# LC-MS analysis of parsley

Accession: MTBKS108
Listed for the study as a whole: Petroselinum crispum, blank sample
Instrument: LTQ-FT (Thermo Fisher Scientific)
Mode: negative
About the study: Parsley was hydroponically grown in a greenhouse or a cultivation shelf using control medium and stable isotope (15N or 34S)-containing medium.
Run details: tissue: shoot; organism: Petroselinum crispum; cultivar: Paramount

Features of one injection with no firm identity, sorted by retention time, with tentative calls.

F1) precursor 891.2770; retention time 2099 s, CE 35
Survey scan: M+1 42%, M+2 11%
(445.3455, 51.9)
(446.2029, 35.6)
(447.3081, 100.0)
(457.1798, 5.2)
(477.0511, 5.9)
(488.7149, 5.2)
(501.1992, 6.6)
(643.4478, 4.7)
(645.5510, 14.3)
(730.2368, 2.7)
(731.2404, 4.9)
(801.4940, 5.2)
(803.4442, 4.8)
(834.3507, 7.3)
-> Best ion formula, uncertain: C38H51O24-.

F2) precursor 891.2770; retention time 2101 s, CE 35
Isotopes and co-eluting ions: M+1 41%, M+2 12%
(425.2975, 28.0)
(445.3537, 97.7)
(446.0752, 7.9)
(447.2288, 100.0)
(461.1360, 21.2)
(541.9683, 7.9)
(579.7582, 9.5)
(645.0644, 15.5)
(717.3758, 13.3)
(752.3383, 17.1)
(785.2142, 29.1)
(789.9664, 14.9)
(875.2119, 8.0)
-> The ion is C38H51O24-. This ion alone may not settle the call.

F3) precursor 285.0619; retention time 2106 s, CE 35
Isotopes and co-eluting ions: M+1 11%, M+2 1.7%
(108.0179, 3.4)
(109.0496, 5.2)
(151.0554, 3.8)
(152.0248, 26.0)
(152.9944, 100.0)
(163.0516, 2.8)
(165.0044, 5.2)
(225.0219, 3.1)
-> Formula candidates: C13H9N4O4-, score 0.13.

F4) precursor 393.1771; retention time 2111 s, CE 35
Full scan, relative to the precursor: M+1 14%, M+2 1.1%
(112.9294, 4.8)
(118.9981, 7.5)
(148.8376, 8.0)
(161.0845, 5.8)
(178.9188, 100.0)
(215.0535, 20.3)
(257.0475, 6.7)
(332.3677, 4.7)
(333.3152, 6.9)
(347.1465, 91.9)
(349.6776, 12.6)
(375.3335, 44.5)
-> Best ion formula, uncertain: C17H29O10-. This scan alone may not settle the call. Some main peaks are unassigned, so the spectrum may be mixed.

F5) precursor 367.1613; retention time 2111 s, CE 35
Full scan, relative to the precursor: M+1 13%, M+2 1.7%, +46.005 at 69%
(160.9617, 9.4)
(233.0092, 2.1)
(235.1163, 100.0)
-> The ion is C15H27O10-. This scan alone may not settle the call. Some main peaks are unassigned, so the spectrum may be mixed.

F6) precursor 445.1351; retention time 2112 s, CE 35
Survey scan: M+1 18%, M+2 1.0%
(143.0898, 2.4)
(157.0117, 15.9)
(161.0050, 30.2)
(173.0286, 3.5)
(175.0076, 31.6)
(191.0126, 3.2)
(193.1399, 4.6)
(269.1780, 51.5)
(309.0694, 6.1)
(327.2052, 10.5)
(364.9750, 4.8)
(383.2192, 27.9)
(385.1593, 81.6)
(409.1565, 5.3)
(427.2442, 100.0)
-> The ion is C19H25O12-. This scan alone may not settle the call. Some main peaks are unassigned, so the spectrum may be mixed.

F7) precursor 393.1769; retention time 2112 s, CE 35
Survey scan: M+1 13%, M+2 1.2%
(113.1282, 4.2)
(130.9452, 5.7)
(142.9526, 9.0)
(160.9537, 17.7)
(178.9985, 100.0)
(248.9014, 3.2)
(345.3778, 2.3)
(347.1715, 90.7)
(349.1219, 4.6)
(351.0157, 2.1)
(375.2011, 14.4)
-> Best ion formula, uncertain: C17H29O10-.
Peaks: 347.1715 C16H27O8- (CH2O2 lost)

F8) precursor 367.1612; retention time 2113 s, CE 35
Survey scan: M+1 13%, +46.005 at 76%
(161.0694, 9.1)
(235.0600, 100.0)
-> The ion is C15H27O10-. This scan alone may not settle the call.

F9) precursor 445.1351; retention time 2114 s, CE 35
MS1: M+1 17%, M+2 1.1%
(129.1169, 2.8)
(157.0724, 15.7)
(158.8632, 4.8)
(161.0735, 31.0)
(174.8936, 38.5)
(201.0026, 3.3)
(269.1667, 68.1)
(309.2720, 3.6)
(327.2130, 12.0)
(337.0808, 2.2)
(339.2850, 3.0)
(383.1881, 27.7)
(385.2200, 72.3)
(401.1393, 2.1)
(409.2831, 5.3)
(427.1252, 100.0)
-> The ion is C19H25O12-. This scan alone may not settle the call. Some main peaks are unassigned, so the spectrum may be mixed.

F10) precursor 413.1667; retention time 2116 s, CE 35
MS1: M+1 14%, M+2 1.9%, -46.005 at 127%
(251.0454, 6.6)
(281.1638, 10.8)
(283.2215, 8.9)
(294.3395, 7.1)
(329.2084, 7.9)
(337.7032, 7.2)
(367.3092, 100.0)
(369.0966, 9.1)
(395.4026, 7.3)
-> The ion is C16H29O12-. This ion alone may not settle the call. Some main peaks are unassigned, so the spectrum may be mixed.

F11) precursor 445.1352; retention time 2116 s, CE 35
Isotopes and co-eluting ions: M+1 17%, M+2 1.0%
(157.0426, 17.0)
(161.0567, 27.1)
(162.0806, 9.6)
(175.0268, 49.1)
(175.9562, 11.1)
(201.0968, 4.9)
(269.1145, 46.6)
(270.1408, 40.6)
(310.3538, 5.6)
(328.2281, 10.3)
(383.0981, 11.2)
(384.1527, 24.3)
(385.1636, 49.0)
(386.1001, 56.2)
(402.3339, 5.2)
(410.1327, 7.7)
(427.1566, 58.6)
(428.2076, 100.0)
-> The ion is C19H25O12-. This scan alone may not settle the call. Some main peaks are unassigned, so the spectrum may be mixed.

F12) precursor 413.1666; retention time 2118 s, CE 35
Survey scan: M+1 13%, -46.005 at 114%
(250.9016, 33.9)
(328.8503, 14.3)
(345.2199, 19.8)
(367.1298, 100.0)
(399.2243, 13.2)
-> The ion is C16H29O12-. This ion alone may not settle the call. Some main peaks are unassigned, so the spectrum may be mixed.

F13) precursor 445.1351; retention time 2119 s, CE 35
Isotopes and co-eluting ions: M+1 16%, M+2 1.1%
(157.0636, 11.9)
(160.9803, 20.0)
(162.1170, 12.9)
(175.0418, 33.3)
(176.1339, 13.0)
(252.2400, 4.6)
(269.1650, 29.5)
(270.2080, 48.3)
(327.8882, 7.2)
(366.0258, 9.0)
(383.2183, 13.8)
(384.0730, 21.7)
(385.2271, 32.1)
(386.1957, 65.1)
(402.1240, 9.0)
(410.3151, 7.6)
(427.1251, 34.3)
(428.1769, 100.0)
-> The ion is C19H25O12-. This scan alone may not settle the call. Some main peaks are unassigned, so the spectrum may be mixed.

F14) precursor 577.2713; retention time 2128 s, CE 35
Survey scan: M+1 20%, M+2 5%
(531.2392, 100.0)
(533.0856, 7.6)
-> Tentatively 2-Anilino-3-methyl-6-(dibutylamino)fluoran, CCCCN(CCCC)c1ccc2c(c1)Oc1cc(C)c(Nc3ccccc3)cc1C21OC(=O)c2ccccc21 (C35H36N2O3, [M+HCOO]-). This scan alone may not settle the call.
Peaks: 531.2392 C35H33NO4-•
Ranked candidates for C35H36N2O3 [M+HCOO]-: 2-Anilino-3-methyl-6-(dibutylamino)fluoran, CCCCN(CCCC)c1ccc2c(c1)Oc1cc(C)c(Nc3ccccc3)cc1C21OC(=O)c2ccccc21 (0.59); something else (0.41)

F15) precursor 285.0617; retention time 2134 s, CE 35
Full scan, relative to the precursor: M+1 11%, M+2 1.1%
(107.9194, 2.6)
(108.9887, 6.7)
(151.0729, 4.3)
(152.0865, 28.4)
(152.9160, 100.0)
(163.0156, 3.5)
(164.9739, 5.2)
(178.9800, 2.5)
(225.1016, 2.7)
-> The ion is C12H13O8-. This scan alone may not settle the call. Some main peaks are unassigned, so the spectrum may be mixed.

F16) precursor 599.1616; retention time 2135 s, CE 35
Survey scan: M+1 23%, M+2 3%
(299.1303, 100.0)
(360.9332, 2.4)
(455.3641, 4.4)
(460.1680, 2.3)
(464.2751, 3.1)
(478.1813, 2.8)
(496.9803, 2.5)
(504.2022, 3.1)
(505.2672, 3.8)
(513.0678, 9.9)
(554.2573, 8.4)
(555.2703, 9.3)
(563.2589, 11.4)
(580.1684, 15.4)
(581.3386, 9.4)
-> Best ion formula, uncertain: C26H31O16-.
Peaks: 299.1303 C18H19O4-

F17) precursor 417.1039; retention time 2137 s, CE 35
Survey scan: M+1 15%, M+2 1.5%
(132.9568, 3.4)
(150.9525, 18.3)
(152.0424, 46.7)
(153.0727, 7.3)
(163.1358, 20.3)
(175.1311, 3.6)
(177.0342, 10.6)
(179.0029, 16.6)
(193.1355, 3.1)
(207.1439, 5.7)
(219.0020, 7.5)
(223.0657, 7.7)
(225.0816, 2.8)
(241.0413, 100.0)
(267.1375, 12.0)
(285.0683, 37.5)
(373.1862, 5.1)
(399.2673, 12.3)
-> The ion is C17H21O12-. This scan alone may not settle the call. Some main peaks are unassigned, so the spectrum may be mixed.

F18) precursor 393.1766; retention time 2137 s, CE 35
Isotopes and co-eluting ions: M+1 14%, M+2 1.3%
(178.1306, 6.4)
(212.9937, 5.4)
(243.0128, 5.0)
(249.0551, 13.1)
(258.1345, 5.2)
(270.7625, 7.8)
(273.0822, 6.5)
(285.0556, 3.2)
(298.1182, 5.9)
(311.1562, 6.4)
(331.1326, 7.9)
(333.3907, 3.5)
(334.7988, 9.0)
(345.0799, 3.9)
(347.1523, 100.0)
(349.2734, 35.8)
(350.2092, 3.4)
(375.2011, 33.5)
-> The ion is C17H29O10-. This scan alone may not settle the call. Some main peaks are unassigned, so the spectrum may be mixed.

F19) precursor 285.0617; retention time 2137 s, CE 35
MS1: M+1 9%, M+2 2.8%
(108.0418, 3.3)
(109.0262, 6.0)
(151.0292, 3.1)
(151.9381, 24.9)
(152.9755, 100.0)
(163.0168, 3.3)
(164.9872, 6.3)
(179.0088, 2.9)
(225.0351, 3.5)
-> The ion is C12H13O8-. This scan alone may not settle the call. Some main peaks are unassigned, so the spectrum may be mixed.

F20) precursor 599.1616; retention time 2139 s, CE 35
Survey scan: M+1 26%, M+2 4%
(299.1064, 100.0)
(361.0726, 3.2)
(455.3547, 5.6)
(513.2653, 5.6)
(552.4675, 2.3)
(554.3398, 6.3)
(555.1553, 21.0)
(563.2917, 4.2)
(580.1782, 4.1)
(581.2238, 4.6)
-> Best ion formula, uncertain: C26H31O16-. This scan alone may not settle the call.

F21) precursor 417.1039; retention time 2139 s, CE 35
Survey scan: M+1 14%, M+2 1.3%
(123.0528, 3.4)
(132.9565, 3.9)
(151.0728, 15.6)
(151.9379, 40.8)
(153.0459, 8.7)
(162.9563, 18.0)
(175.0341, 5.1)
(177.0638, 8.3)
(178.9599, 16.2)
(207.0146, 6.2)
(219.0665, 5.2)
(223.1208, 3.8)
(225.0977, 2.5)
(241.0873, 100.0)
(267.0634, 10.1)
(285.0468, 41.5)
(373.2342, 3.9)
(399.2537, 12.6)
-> C17H21O12-; most likely C17H22O12 as [M-H]-. No structure assigned. This scan alone may not settle the call.
Peaks: 207.0146 C6H7O8-; 219.0665 C12H11O4-; 241.0873 C15H13O3-; 285.0468 C8H13O11-

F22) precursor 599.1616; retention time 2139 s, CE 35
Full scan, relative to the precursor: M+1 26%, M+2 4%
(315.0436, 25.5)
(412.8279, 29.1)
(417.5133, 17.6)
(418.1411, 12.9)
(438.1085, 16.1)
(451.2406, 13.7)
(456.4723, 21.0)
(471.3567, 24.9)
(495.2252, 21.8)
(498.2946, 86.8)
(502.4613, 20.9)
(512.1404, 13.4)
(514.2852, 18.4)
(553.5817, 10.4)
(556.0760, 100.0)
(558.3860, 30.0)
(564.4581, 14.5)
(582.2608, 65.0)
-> Best ion formula, uncertain: C26H31O16-. This scan alone may not settle the call. Some main peaks are unassigned, so the spectrum may be mixed.

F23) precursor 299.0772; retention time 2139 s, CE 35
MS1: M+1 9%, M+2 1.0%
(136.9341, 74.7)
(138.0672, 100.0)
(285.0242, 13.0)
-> The ion is C13H15O8-. This scan alone may not settle the call.

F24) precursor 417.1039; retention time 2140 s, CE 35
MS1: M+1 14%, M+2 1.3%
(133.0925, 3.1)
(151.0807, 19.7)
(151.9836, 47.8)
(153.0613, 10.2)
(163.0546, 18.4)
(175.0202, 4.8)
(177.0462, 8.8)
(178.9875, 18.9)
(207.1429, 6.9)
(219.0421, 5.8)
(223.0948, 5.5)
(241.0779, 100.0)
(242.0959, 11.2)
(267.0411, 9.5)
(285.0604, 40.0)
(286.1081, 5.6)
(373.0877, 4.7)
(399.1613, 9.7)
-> The ion is C17H21O12-. This scan alone may not settle the call.

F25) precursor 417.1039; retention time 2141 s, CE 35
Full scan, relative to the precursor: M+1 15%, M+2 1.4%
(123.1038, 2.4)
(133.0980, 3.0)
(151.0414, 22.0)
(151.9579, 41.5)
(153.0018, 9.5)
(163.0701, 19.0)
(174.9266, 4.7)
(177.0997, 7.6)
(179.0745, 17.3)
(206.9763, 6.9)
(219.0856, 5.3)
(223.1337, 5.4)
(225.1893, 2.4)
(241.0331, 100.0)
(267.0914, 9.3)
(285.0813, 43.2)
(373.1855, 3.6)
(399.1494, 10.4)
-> The ion is C17H21O12-. This scan alone may not settle the call.
